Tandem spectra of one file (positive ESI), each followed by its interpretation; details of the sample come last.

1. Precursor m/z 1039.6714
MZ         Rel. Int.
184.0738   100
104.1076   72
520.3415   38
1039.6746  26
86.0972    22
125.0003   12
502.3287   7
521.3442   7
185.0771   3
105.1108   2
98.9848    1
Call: Best ion formula, uncertain: C52H101N2O14P2+. Likely class: Glycerophospholipids. Confidence 0.84. Observed at 3.2 min.
Fragment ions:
- 86.0972: C5H12N+
- 104.1076: C5H14NO+
- 125.0003: C2H6O4P+
- 1039.6746: precursor

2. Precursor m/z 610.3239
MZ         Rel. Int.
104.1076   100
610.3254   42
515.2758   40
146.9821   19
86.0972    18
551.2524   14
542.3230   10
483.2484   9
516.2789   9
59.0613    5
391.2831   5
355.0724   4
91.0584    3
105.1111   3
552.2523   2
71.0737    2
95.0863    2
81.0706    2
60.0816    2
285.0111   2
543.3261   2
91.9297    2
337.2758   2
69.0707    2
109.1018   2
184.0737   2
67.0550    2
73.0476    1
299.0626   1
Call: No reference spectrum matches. Formula: undetermined. Neutral losses: C3H9N to 551.2524. Small ions: 104.1076 C5H14NO+, 86.0972 C5H12N+, 59.0613 C2H7N2+. Observed at 3.3 min.

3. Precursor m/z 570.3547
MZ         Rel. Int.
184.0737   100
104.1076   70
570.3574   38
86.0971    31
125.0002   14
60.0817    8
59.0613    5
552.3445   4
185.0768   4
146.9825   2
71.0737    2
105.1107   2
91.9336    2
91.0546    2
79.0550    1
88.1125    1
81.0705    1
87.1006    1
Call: Ion formula C30H53NO7P+; adduct and structure open. Likely class: Glycerophospholipids. Confidence 1.00. Observed at 3.3 min.
Fragment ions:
- 60.0817: C3H10N+
- 86.0971: C5H12N+
- 104.1076: C5H14NO+
- 125.0002: C2H6O4P+
- 552.3445: C30H51NO6P+ (H2O lost)
- 570.3574: precursor

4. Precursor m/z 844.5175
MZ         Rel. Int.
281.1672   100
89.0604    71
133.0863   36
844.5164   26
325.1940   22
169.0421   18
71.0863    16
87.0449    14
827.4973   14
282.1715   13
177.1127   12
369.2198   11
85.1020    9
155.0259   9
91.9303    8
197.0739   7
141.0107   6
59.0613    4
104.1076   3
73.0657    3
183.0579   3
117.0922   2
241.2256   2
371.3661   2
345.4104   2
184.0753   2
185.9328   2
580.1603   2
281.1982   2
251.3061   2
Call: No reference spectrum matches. Formula: undetermined. Neutral losses: NH3 to 827.4973. Small ions: 89.0604 C4H9O2+, 87.0449 C4H7O2+, 85.1020 C6H13+, 71.0863 C5H11+. Observed at 3.3 min.

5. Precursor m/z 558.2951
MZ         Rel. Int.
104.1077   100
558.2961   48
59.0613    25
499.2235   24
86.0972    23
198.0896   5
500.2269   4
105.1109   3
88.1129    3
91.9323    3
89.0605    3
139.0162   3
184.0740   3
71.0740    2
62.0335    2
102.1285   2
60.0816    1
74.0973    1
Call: Best ion formula, uncertain: C26H50KNO7P+. This ion alone may not settle the call. Confidence 0.71. Observed at 3.3 min.
Fragment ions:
- 86.0972: C5H12N+
- 104.1077: C5H14NO+
- 499.2235: C23H41KO7P+ (C3H9N lost)
- 558.2961: precursor

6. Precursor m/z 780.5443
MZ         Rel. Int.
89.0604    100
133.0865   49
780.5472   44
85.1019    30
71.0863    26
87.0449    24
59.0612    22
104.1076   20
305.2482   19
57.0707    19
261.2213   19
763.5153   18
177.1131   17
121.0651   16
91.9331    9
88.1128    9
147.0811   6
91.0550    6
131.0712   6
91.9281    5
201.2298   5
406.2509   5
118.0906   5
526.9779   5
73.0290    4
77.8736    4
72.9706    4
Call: Best ion formula, uncertain: C40H78NO13+. Confidence 0.66. Observed at 3.3 min.
Fragment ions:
- 57.0707: C4H9+
- 71.0863: C5H11+
- 73.0290: C3H5O2+
- 85.1019: C6H13+
- 87.0449: C4H7O2+
- 89.0604: C4H9O2+
- 91.0550: C7H7+
- 121.0651: C8H9O+
- 131.0712: C6H11O3+
- 133.0865: C6H13O3+
- 147.0811: C10H11O+
- 177.1131: C8H17O4+
- 261.2213: C18H29O+
- 305.2482: C20H33O2+
- 780.5472: precursor

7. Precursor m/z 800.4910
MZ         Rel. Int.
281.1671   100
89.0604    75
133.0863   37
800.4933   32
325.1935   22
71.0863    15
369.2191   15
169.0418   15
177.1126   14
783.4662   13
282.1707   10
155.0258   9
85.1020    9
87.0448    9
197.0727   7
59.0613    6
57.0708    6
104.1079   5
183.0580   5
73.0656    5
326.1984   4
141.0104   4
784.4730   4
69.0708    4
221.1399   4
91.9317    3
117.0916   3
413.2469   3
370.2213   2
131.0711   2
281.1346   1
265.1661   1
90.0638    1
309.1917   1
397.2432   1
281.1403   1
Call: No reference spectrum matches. Formula: undetermined. Neutral losses: NH3 to 783.4662. Small ions: 104.1079 C5H14NO+, 89.0604 C4H9O2+, 87.0448 C4H7O2+, 85.1020 C6H13+, 71.0863 C5H11+, 59.0613 C2H7N2+, 57.0708 C4H9+. Observed at 3.3 min.

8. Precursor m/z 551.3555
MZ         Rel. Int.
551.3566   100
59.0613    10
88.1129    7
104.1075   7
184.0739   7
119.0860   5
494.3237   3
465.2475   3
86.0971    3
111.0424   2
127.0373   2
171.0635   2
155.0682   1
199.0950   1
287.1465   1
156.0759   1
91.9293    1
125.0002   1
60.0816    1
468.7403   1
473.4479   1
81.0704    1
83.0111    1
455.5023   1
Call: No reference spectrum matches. Formula: undetermined. Small ions: 119.0860 C9H11+, 104.1075 C5H14NO+, 88.1129 C5H14N+, 86.0971 C5H12N+, 81.0704 C6H9+, 60.0816 C3H10N+, 59.0613 C2H7N2+. Observed at 3.3 min.

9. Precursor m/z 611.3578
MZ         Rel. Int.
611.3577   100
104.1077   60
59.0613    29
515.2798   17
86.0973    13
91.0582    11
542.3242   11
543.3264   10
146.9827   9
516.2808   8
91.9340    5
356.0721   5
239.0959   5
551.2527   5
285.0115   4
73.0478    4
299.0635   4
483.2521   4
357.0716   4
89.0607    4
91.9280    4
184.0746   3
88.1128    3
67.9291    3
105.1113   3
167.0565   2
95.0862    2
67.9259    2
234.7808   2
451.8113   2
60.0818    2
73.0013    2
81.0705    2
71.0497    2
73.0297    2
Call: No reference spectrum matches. Formula: undetermined. Small ions: 104.1077 C5H14NO+, 89.0607 C4H9O2+, 88.1128 C5H14N+, 86.0973 C5H12N+, 59.0613 C2H7N2+. Observed at 3.3 min.

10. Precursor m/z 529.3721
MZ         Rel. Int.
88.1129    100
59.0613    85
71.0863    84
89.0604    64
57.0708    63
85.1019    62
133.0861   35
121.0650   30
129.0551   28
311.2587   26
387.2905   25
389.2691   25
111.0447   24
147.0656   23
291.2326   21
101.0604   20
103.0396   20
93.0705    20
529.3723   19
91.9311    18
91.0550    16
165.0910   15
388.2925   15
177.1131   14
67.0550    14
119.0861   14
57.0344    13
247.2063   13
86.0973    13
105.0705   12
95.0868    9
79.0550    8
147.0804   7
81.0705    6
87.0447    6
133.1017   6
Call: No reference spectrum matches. Formula: undetermined. Small ions: 133.1017 C10H13+, 119.0861 C9H11+, 105.0705 C8H9+, 103.0396 C4H7O3+, 95.0868 C7H11+, 93.0705 C7H9+, 91.0550 C7H7+, 89.0604 C4H9O2+, 88.1129 C5H14N+, 87.0447 C4H7O2+, 86.0973 C5H12N+, 85.1019 C6H13+, 81.0705 C6H9+, 79.0550 C6H7+, 71.0863 C5H11+, 67.0550 C5H7+, 59.0613 C2H7N2+, 57.0708 C4H9+, 57.0344 C3H5O+. Observed at 3.3 min.

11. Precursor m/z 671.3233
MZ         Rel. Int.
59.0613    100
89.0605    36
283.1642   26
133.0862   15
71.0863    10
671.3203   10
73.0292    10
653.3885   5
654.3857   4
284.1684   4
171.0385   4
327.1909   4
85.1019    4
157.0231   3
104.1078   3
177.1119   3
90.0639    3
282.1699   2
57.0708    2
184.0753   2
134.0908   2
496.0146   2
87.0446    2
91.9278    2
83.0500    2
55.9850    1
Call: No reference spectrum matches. Formula: undetermined. Small ions: 89.0605 C4H9O2+, 73.0292 C3H5O2+, 71.0863 C5H11+, 59.0613 C2H7N2+. Observed at 3.3 min.

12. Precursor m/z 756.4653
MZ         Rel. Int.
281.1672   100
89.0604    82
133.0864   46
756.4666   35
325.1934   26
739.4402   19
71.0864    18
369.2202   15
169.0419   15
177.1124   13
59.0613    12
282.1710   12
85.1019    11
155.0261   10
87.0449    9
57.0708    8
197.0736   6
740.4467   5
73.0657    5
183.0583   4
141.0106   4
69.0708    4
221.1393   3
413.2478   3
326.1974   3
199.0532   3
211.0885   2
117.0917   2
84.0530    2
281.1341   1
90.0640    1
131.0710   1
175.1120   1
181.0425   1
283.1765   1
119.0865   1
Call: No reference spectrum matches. Candidate ion formulas, none certain: C38H66N3O12+ (score 0.50, explains 95%). Assuming C38H66N3O12+: fragments: 739.4402 C38H63N2O12+, 325.1934 C20H25N2O2+, 281.1672 C18H21N2O+, 197.0736 C12H9N2O+, 177.1124 C8H17O4+, 133.0864 C6H13O3+, 89.0604 C4H9O2+, 87.0449 C4H7O2+, 85.1019 C6H13+, 73.0657 C4H9O+, 71.0864 C5H11+, 69.0708 C5H9+, 59.0613 C2H7N2+, 57.0708 C4H9+. Neutral losses: NH3 to 739.4402. Observed at 3.4 min.

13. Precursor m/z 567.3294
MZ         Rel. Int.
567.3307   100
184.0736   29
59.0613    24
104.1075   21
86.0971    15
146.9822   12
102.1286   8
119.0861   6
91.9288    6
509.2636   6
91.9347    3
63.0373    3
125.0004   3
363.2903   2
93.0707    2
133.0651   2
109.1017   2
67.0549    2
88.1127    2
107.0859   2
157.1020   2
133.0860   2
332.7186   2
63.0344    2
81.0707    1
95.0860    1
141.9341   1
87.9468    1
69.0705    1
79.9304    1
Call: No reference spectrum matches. Formula: undetermined. Small ions: 157.1020 C12H13+, 119.0861 C9H11+, 109.1017 C8H13+, 107.0859 C8H11+, 104.1075 C5H14NO+, 102.1286 C6H16N+, 93.0707 C7H9+, 88.1127 C5H14N+, 86.0971 C5H12N+, 67.0549 C5H7+, 59.0613 C2H7N2+. Observed at 3.4 min.

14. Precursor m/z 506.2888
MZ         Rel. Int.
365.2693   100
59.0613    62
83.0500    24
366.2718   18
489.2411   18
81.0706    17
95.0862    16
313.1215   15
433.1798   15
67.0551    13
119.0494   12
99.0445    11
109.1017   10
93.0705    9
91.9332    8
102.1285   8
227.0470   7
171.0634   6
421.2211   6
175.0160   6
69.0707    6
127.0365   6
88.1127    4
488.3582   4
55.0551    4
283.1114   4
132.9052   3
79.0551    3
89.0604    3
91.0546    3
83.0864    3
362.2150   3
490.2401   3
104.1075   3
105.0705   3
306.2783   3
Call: Best ion formula, uncertain: C24H45NO8P+. Confidence 0.67. Observed at 3.4 min.
Fragment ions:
- 67.0551: C5H7+
- 69.0707: C5H9+
- 81.0706: C6H9+
- 83.0500: C5H7O+
- 88.1127: C5H14N+
- 93.0705: C7H9+
- 95.0862: C7H11+
- 99.0445: C5H7O2+
- 102.1285: C6H16N+
- 109.1017: C8H13+
- 119.0494: C8H7O+
- 175.0160: C6H8O4P+
- 227.0470: C10H12O4P+
- 365.2693: C22H37O4+ (C2H8NO4P lost)

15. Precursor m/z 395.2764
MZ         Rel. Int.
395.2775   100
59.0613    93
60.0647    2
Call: Ion formula C21H40NaO5+; adduct and structure open. This ion alone may not settle the call. Observed at 3.4 min.

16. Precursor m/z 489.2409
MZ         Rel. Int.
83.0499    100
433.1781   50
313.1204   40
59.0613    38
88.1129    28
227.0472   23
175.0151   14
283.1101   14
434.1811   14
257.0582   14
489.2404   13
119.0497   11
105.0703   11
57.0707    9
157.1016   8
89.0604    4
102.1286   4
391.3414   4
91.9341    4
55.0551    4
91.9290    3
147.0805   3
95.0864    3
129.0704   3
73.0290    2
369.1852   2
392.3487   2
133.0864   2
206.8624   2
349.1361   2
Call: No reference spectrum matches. Formula: undetermined. Neutral losses: C4H8 to 433.1781. Small ions: 105.0703 C8H9+, 88.1129 C5H14N+, 59.0613 C2H7N2+, 57.0707 C4H9+. Observed at 3.4 min.

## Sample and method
Species: Homo sapiens
Mass spectrometer: Q-Exactive
Preparation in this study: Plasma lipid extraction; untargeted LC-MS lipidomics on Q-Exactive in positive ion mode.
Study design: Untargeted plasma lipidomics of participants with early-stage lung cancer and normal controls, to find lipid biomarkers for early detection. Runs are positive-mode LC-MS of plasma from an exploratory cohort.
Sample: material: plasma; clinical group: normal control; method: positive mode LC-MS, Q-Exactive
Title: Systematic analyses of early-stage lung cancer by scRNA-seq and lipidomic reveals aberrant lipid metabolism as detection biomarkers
